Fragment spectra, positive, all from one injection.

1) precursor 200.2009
140.1433 32 C9H18N+
168.1748 1
200.2008 100 C12H26NO+ precursor
Which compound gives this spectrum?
Ion C12H26NO+, likely [M+H]+ of C12H25NO; structure open. Confidence 0.76. tR 980 s. Energy setting: 21.

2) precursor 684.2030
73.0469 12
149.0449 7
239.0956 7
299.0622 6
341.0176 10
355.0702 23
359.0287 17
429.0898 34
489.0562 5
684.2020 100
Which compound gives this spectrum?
Likely siloxane background ion. Confidence 0.95. tR 980 s. Energy setting: 21.

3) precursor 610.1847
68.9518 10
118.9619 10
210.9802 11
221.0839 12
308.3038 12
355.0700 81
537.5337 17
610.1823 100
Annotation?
Likely siloxane background ion. A better scan would help confirm this. Confidence 0.93. tR 980 s. Energy setting: 21.

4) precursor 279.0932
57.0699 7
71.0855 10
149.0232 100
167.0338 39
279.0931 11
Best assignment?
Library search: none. No confident formula. The spectrum may be mixed. tR 980 s. Energy setting: 21.

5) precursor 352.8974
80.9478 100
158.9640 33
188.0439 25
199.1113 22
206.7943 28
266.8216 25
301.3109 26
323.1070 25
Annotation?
Likely inorganic or metal-containing ion. A better scan would help confirm this. Confidence 0.78. tR 980 s. Energy setting: 21.

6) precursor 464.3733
74.0964 100 C4H12N+
464.3724 8 C28H50NO4+ precursor
What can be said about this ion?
Tentative composition C28H50NO4+. Confidence 0.71. tR 981 s. Energy setting: 21.

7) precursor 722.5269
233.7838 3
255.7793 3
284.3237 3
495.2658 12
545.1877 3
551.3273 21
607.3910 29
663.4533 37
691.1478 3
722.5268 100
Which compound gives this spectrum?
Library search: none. Tentative formulas, best first: C45H73NO4P+ (64% of fragment height). Mass differences fit C3H9N to 663.4533. tR 982 s. Energy setting: 21.

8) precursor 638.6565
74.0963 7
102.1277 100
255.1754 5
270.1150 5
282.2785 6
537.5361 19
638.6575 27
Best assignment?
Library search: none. Tentative formulas, best first: C40H84N3O2+ (91% of fragment height). tR 982 s. Energy setting: 21.

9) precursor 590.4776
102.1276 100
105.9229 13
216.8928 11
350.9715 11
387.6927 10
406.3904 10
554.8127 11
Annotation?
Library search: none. Tentative formulas, best first: C36H64NO5+ (33% of fragment height). The spectrum may be mixed. tR 982 s. Energy setting: 21.

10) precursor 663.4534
439.2039 5 C26H32O4P+
495.2655 55 C30H40O4P+
496.2690 2
551.3281 61 C34H48O4P+
552.3317 2
607.3904 47 C38H56O4P+
608.3937 2
663.4533 100 C42H64O4P+ precursor
What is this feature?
Likely Tris(2,4-di-tert-butylphenyl)phosphate, CC(C)(C)c1ccc(OP(=O)(Oc2ccc(C(C)(C)C)cc2C(C)(C)C)Oc2ccc(C(C)(C)C)cc2C(C)(C)C)c(C(C)(C)C)c1 (C42H63O4P, [M+H]+). Likely class: Organic phosphoric acids and derivatives. Confidence 0.81. tR 982 s. Energy setting: 21.
Candidates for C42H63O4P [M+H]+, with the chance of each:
  81% Tris(2,4-di-tert-butylphenyl)phosphate, CC(C)(C)c1ccc(OP(=O)(Oc2ccc(C(C)(C)C)cc2C(C)(C)C)Oc2ccc(C(C)(C)C)cc2C(C)(C)C)c(C(C)(C)C)c1
  19% other

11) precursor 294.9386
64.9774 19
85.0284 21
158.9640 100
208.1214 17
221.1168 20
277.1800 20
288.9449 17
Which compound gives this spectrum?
Probably not a sample metabolite as such: salt cluster ion, C4O4F6Na3+. A better scan would help confirm this. Confidence 0.93. tR 983 s. Energy setting: 21.

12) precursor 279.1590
57.0699 6 C4H9+
71.0855 8 C5H11+
149.0232 100 C8H5O3+
167.0339 39 C8H7O4+
279.1584 5 C16H23O4+ precursor
Annotation?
Tentatively MEHP, CCCCC(CC)COC(=O)c1ccccc1C(=O)O (C16H22O4, [M+H]+). Likely class: Benzene and substituted derivatives. Confidence 0.67. tR 983 s. Energy setting: 21.
Candidates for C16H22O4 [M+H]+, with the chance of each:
  67% MEHP, CCCCC(CC)COC(=O)c1ccccc1C(=O)O
  4% Octyl hydrogen phthalate, CCCCCCCCOC(=O)c1ccccc1C(=O)O
  29% other

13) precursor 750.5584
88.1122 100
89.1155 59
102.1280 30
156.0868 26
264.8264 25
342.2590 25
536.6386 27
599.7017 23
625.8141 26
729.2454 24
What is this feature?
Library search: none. No confident formula. tR 984 s. Energy setting: 21.

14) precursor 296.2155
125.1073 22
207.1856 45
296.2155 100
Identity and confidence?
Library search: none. Tentative formulas, best first: C16H30N3S+ (84% of fragment height). Top candidate: [M+H]+ of C16H29N3S. Assuming C16H30N3S+: assigned ions: 207.1856 C13H23N2+, 125.1073 C7H13N2+. tR 984 s. Energy setting: 21.

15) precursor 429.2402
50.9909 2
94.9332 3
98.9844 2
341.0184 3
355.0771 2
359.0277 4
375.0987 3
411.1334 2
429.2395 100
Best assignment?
Likely siloxane background ion. A better scan would help confirm this. Confidence 0.93. tR 984 s. Energy setting: 21.

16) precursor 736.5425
81.1031 3
93.9537 3
201.0697 3 C16H9+
247.8439 3
338.0489 3
495.2669 3 C35H36NaO+
551.3284 9 C39H44NaO+
607.3905 10 C43H52NaO+
663.4542 12 C47H60NaO+
736.5418 100 C51H71NNaO+ precursor
What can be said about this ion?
Tentative composition C51H71NNaO+. A better scan would help confirm this. Confidence 0.82. tR 985 s. Energy setting: 21.

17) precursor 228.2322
84.0745 3
168.1747 18 C11H22N+
173.8852 3
228.2322 100 C14H30NO+ precursor
What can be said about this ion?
Ion C14H30NO+, likely [M+H]+ of C14H29NO; structure open. Confidence 0.71. tR 985 s. Energy setting: 21.

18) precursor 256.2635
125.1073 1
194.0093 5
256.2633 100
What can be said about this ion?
Ion formula C16H34NO+; adduct and structure open. May be an in-source fragment. tR 985 s. Energy setting: 21.

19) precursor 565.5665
88.9665 3
187.0600 3
281.2951 16 C18H37N2+
282.2791 29 C18H36NO+
299.3060 27 C18H39N2O+
309.3267 13 C20H41N2+
309.8466 3
310.3106 24 C20H40NO+
327.3366 23 C20H43N2O+
565.5663 100 C36H73N2O2+ precursor
Which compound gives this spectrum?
Likely N-[2-(hexadecanoylamino)ethyl]octadecanamide, CCCCCCCCCCCCCCCCCC(=O)NCCNC(=O)CCCCCCCCCCCCCCC or a close isomer (C36H72N2O2, [M+H]+). Confidence 0.71. tR 986 s. Energy setting: 21.
Candidates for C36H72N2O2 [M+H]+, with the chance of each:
  71% N-[2-(hexadecanoylamino)ethyl]octadecanamide, CCCCCCCCCCCCCCCCCC(=O)NCCNC(=O)CCCCCCCCCCCCCCC
  29% other

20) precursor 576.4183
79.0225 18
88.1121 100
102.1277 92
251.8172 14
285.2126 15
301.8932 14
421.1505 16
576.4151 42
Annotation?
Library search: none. No confident formula. tR 986 s. Energy setting: 21.

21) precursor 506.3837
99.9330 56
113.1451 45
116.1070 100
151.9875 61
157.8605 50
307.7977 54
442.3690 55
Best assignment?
Tentative composition C30H52NO5+. A better scan would help confirm this. Much of the strong signal is not assigned to this ion. tR 986 s. Energy setting: 21.

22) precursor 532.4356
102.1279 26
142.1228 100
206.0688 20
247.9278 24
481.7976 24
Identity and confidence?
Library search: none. Tentative formulas, best first: C33H58NO4+ (51% of fragment height). Assuming C33H58NO4+: fragments: 142.1228 C8H16NO+, 102.1279 C6H16N+. tR 988 s. Energy setting: 21.

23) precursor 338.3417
83.0853 1 C6H11+
97.1013 1 C7H13+
111.1172 1 C8H15+
207.1857 1
256.2634 8 C16H34NO+
321.3154 2 C22H41O+
338.3416 100 C22H44NO+ precursor
Annotation?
Ion C22H44NO+, likely [M+H]+ of C22H43NO; structure open. Confidence 0.75. tR 988 s. Energy setting: 21.
Candidates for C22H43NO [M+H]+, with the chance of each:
  11% N-cyclohexylhexadecanamide, CCCCCCCCCCCCCCCC(=O)NC1CCCCC1
  89% other

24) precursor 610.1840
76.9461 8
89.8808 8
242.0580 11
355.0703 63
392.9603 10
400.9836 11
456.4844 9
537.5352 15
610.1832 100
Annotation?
Likely siloxane background ion. A better scan would help confirm this. Confidence 0.93. tR 989 s. Energy setting: 21.

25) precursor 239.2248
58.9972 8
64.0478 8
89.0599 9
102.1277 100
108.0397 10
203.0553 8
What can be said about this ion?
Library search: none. No confident formula. tR 989 s. Energy setting: 21.

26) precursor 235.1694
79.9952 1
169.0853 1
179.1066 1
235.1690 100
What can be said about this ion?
Tentative composition C15H23O2+. tR 989 s. Energy setting: 21.

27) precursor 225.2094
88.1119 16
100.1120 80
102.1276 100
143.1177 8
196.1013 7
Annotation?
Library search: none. No confident formula. The spectrum may be mixed. tR 990 s. Energy setting: 21.

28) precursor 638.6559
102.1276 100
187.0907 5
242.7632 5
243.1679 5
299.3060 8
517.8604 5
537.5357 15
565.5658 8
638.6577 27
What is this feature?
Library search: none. Tentative formulas, best first: C40H84N3O2+ (69% of fragment height). Assuming C40H84N3O2+: assigned ions: 565.5658 C36H73N2O2+, 537.5357 C34H69N2O2+, 299.3060 C18H39N2O+, 102.1276 C6H16N+. tR 990 s. Energy setting: 21.

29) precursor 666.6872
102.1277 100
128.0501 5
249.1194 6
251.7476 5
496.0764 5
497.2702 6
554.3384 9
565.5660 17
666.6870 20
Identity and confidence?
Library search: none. Tentative formulas, best first: C42H88N3O2+ (49% of fragment height). tR 990 s. Energy setting: 21.

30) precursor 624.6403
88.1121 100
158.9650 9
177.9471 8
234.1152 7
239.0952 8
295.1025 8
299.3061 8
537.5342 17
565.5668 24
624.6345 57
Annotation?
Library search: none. Tentative formulas, best first: C39H82N3O2+ (48% of fragment height). Mass differences fit C3H9N to 565.5668. tR 991 s. Energy setting: 21.

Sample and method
Source: Homo sapiens; human cytomegalovirus
Instrument: Thermo Orbitrap Exploris 240
Study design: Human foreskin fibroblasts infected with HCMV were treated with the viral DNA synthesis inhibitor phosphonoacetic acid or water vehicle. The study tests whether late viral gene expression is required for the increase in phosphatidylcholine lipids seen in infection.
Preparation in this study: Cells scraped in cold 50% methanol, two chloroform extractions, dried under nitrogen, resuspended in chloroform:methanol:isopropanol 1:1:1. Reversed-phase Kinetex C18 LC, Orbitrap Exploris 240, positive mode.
Method: positive mode, reversed phase C18
Time: 72 hours post infection
Strain: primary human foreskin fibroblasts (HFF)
Material: cultured primary fibroblast cells
Treatment: HCMV infection with vehicle (water)
Study: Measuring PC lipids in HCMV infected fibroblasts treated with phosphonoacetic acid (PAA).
